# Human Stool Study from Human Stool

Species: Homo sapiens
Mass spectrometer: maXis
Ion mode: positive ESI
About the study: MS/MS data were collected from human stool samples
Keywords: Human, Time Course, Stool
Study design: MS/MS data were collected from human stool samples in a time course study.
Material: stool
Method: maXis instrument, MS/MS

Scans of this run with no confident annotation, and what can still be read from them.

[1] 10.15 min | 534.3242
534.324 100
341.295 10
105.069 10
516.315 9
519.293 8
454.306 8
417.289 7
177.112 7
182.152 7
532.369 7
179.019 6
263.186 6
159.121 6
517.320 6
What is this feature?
Tentative composition C28H49NNaO5S+. This ion alone may not settle the call. Estimated probability 0.63.
Peak assignments: 534.324 C28H49NNaO5S+ (precursor); 516.315 C28H47NNaO4S+; 263.186 C13H27O5+; 159.121 C9H19S+

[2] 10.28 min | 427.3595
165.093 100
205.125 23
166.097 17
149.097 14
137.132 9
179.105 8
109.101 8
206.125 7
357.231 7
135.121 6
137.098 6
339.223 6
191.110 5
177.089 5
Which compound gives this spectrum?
Tentative composition C29H47O2+. Estimated probability 0.75.
Chance of each structure for C29H46O2 [M+H]+: CC(C)=CCCC(C)=CCCC(C)CCCC1(C)CCc2c(C)c(O)c(C)c(C)c2O1 (45%); CC(C)=CCCC(C)=CCCC(C)=CCCC(C)CCc1c(C)c(O)c(C)c(C)c1O (4%); not listed (51%)
Peak assignments: 179.105 C11H15O2+; 177.089 C11H13O2+; 165.093 C10H13O2+; 149.097 C10H13O+; 137.132 C10H17+; 109.101 C8H13+

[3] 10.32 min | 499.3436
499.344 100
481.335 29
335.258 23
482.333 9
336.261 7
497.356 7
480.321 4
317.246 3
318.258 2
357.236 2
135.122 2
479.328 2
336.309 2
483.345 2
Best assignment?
Ion C29H48NaO5+, likely [M+Na]+ of C29H48O5; structure open.

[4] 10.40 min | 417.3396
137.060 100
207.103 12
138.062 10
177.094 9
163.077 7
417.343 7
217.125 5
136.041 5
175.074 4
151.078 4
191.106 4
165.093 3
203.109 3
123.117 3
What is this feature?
Tentative composition C27H45O3+. A better scan would help confirm this. Estimated probability 0.77.
Peak assignments: 207.103 C12H15O3+; 191.106 C12H15O2+; 175.074 C11H11O2+; 163.077 C10H11O2+; 137.060 C8H9O2+

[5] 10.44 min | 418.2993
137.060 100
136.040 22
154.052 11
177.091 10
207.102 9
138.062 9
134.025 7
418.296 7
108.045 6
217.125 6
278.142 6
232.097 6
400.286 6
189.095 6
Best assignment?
A weak lead: FA 18:1 amide of 5-aminosalicylic acid, C25H39NO4, [M+H]+. A better scan would help confirm this. Estimated probability 0.60.
Peak assignments: 418.296 C25H40NO4+ (precursor); 400.286 C25H38NO3+; 232.097 C13H14NO3+; 207.102 C12H15O3+; 177.091 C11H13O2+; 154.052 C7H8NO3+; 137.060 C8H9O2+; 136.040 C7H6NO2+; 134.025 C7H4NO2+; 108.045 C6H6NO+

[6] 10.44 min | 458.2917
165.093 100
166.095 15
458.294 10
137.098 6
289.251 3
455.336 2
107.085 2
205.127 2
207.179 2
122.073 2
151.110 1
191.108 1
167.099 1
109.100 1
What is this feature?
Tentative composition C25H41NNaO5+. This ion alone may not settle the call. Estimated probability 0.52.
Peak assignments: 165.093 C10H13O2+; 137.098 C9H13O+

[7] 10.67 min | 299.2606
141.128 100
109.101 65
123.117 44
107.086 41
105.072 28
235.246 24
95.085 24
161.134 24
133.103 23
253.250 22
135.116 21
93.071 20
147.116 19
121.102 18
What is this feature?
Tentative composition C18H35O3+. A better scan would help confirm this. Estimated probability 0.58.
Chance of each structure for C18H34O3 [M+H]+: 10-Oxooctadecanoic acid, CCCCCCCCC(=O)CCCCCCCCC(=O)O (33%); not listed (67%)
Peak assignments: 253.250 C17H33O+; 161.134 C12H17+; 147.116 C11H15+; 141.128 C9H17O+; 135.116 C10H15+; 133.103 C10H13+; 123.117 C9H15+; 121.102 C9H13+; 109.101 C8H13+; 107.086 C8H11+; 105.072 C8H9+; 95.085 C7H11+; 93.071 C7H9+

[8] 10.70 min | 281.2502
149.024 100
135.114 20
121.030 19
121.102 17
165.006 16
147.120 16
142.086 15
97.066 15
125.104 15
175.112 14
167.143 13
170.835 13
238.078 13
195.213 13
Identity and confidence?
The ion is C18H33O2+. A better scan would help confirm this. Some main peaks are unassigned, so the spectrum may be mixed.

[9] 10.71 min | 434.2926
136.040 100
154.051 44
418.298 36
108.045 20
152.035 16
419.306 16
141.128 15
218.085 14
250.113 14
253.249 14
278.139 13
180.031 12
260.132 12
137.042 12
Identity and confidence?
Tentative composition C25H40NO5+. Estimated probability 0.61.
Chance of each structure for C25H39NO5 [M+H]+: 3-Nitrobenzyl 3-oxooctadecanoate, CCCCCCCCCCCCCCCC(=O)CC(=O)OCc1cccc([N+](=O)[O-])c1 (14%); not listed (86%)
Peak assignments: 278.139 C15H20NO4+; 180.031 C8H6NO4+; 154.051 C7H8NO3+; 152.035 C7H6NO3+; 141.128 C9H17O+; 136.040 C7H6NO2+; 108.045 C6H6NO+

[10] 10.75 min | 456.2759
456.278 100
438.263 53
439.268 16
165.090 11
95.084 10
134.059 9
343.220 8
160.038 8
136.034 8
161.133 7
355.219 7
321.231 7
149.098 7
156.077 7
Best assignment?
Ion C25H39NNaO5+, likely [M+Na]+ of C25H39NO5; structure open. This ion alone may not settle the call. Estimated probability 0.71.
Peak assignments: 438.263 C25H37NNaO4+; 343.220 C20H32NaO3+; 161.133 C12H17+; 156.077 C9H11NNa+; 149.098 C10H13O+

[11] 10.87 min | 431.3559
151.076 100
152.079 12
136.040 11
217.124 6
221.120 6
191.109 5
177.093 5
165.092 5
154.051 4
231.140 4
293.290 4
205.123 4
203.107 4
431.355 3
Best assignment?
Tentative composition C28H47O3+. Estimated probability 0.79.
Chance of each structure for C28H46O3 [M+H]+: Cc1c(O)cc2c(c1C)OC(C)(C(=O)CCC(C)CCCC(C)CCCC(C)C)CC2 (in silico) (8%); Cc1c(O)cc2c(c1C)OC(C)(CCCC(C)CCCC(C)CCCC(C)C)CC2=O (5%); Cc1cc(O)c(C=O)c2c1OC(C)(CCCC(C)CCCC(C)CCCC(C)C)CC2 (4%); Cc1c(O)cc2c(c1C)OC(C)(CCCC(C)CCCC(C)CCCC(C)C=O)CC2 (in silico) (3%); not listed (80%)
Peak assignments: 431.355 C28H47O3+ (precursor); 221.120 C13H17O3+; 217.124 C14H17O2+; 191.109 C12H15O2+; 177.093 C11H13O2+; 165.092 C10H13O2+; 151.076 C9H11O2+

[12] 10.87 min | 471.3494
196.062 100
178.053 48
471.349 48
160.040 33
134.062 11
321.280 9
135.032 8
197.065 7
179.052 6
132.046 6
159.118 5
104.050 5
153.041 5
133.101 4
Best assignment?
Tentative composition C30H47O4+. A better scan would help confirm this. Some main peaks are unassigned, so the spectrum may be mixed.

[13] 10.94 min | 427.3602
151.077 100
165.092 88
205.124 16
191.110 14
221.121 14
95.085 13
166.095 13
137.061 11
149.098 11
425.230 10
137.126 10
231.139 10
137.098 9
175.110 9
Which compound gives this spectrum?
Tentative composition C29H47O2+. A better scan would help confirm this. Estimated probability 0.84.
Peak assignments: 231.139 C15H19O2+; 205.124 C13H17O2+; 175.110 C12H15O+; 165.092 C10H13O2+; 151.077 C9H11O2+; 149.098 C10H13O+; 137.061 C8H9O2+; 95.085 C7H11+

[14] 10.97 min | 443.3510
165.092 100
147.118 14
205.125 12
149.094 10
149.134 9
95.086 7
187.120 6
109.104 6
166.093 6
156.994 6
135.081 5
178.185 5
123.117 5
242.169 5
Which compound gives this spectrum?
Tentative composition C29H47O3+. Estimated probability 0.81.
Chance of each structure for C29H48O4 [M+H-H2O]+: 13'-carboxy-alpha-tocopherol, Cc1c(C)c2c(c(C)c1O)CCC(C)(CCCC(C)CCCC(C)CCCC(C)C(=O)O)O2 (15%); not listed (85%)
Peak assignments: 165.092 C10H13O2+; 149.094 C10H13O+; 147.118 C11H15+; 135.081 C9H11O+; 123.117 C9H15+; 95.086 C7H11+

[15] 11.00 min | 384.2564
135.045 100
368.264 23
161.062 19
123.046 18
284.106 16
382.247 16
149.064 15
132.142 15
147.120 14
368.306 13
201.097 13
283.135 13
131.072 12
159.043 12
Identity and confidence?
[M+H]+ of C24H33NO3; a weak lead is guineensine, CC(C)CNC(=O)C=CC=CCCCCCCC=Cc1ccc2c(c1)OCO2 or something close to it. Some main peaks are unassigned, so the spectrum may be mixed.

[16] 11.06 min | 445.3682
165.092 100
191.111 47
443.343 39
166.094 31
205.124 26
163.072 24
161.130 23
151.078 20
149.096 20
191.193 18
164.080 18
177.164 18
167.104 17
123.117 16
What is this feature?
Tentative composition C29H49O3+. Some main peaks are unassigned, so the spectrum may be mixed.

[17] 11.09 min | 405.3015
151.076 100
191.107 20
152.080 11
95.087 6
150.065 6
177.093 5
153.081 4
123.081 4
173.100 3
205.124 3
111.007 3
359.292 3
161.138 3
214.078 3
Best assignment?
[M+H]+ of C25H40O4; a weak lead is 11'-Carboxy-gamma-chromanol, Cc1c(O)cc2c(c1C)OC(C)(CCCC(C)CCCC(C)CCC(=O)O)CC2 or something close to it. Estimated probability 0.67.
Chance of each structure for C25H40O4 [M+H]+: 11'-Carboxy-gamma-chromanol, Cc1c(O)cc2c(c1C)OC(C)(CCCC(C)CCCC(C)CCC(=O)O)CC2 (67%); not listed (33%)
Peak assignments: 191.107 C12H15O2+; 177.093 C11H13O2+; 151.076 C9H11O2+; 95.087 C7H11+

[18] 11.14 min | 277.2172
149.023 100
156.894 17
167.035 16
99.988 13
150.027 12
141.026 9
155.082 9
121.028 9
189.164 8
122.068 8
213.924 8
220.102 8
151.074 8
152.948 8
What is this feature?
Tentative composition C18H29O2+. Some main peaks are unassigned, so the spectrum may be mixed.

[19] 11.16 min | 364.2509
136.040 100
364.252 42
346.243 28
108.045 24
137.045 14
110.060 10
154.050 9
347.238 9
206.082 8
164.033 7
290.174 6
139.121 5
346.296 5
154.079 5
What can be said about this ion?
Tentative composition C21H34NO4+. Estimated probability 0.59.
Peak assignments: 364.252 C21H34NO4+ (precursor); 290.174 C17H24NO3+; 206.082 C11H12NO3+; 164.033 C8H6NO3+; 154.050 C7H8NO3+; 136.040 C7H6NO2+; 110.060 C6H8NO+; 108.045 C6H6NO+

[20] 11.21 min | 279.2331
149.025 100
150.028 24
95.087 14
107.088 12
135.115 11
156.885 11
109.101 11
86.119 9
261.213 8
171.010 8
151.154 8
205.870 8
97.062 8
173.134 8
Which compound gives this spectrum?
Tentative composition C18H31O2+. Some main peaks are unassigned, so the spectrum may be mixed.

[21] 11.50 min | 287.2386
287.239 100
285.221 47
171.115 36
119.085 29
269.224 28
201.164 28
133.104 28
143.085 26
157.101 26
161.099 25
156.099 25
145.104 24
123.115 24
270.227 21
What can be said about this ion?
Tentative composition C20H31O+. Some main peaks are unassigned, so the spectrum may be mixed.

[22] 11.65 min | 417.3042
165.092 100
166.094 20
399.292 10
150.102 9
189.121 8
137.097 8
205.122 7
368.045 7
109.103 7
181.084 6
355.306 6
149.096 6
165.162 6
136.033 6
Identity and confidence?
Tentative composition C26H41O4+. A better scan would help confirm this. Estimated probability 0.69.
Peak assignments: 399.292 C26H39O3+; 205.122 C13H17O2+; 165.162 C12H21+; 165.092 C10H13O2+; 149.096 C10H13O+; 137.097 C9H13O+

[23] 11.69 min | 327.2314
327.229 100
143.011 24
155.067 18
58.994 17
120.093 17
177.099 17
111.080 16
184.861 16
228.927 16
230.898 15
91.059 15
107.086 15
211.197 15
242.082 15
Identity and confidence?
Tentative composition C20H32NaO2+. A better scan would help confirm this. Some main peaks are unassigned, so the spectrum may be mixed.

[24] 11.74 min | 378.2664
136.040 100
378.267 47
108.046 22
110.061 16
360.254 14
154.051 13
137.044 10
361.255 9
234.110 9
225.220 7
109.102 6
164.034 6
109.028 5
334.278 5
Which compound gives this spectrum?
Tentative composition C22H36NO4+. Estimated probability 0.59.
Peak assignments: 378.267 C22H36NO4+ (precursor); 360.254 C22H34NO3+; 234.110 C13H16NO3+; 225.220 C15H29O+; 164.034 C8H6NO3+; 154.051 C7H8NO3+; 136.040 C7H6NO2+; 110.061 C6H8NO+; 109.102 C8H13+; 109.028 C6H5O2+; 108.046 C6H6NO+

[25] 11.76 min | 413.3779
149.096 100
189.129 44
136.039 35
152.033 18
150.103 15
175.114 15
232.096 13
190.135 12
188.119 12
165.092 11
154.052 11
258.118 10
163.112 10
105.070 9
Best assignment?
Tentative composition C29H49O+. Estimated probability 0.68.
Peak assignments: 189.129 C13H17O+; 163.112 C11H15O+; 149.096 C10H13O+; 105.070 C8H9+

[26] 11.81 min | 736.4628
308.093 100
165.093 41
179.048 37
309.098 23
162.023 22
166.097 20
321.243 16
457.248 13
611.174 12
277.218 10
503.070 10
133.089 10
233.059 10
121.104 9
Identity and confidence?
Ion C39H66N3O8S+, likely [M+H]+ of C39H65N3O8S; structure open. A better scan would help confirm this. Estimated probability 0.79.
Peak assignments: 457.248 C26H37N2O3S+; 165.093 C7H17O2S+; 162.023 C5H8NO3S+

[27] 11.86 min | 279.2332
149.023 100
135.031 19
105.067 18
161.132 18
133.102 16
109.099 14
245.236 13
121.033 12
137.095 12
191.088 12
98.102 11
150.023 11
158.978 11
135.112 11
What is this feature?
The ion is C18H31O2+. A better scan would help confirm this. Some main peaks are unassigned, so the spectrum may be mixed.

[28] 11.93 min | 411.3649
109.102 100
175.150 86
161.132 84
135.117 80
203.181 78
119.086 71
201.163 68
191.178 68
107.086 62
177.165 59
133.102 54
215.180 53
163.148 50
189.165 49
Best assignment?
The ion is C29H47O+. A better scan would help confirm this. Estimated probability 0.91.
Peak assignments: 215.180 C16H23+; 203.181 C15H23+; 201.163 C15H21+; 191.178 C14H23+; 189.165 C14H21+; 177.165 C13H21+; 175.150 C13H19+; 163.148 C12H19+; 161.132 C12H17+; 135.117 C10H15+; 133.102 C10H13+; 119.086 C9H11+; 109.102 C8H13+; 107.086 C8H11+

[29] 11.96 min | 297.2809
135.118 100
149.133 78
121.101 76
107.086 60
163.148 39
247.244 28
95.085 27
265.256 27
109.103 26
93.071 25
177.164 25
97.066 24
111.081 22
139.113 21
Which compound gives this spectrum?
A weak lead: FA 18:1 methyl ester, C19H36O2, [M+H]+. Estimated probability 0.56.
Peak assignments: 247.244 C18H31+; 163.148 C12H19+; 149.133 C11H17+; 139.113 C9H15O+; 135.118 C10H15+; 121.101 C9H13+; 111.081 C7H11O+; 107.086 C8H11+; 97.066 C6H9O+; 95.085 C7H11+; 93.071 C7H9+
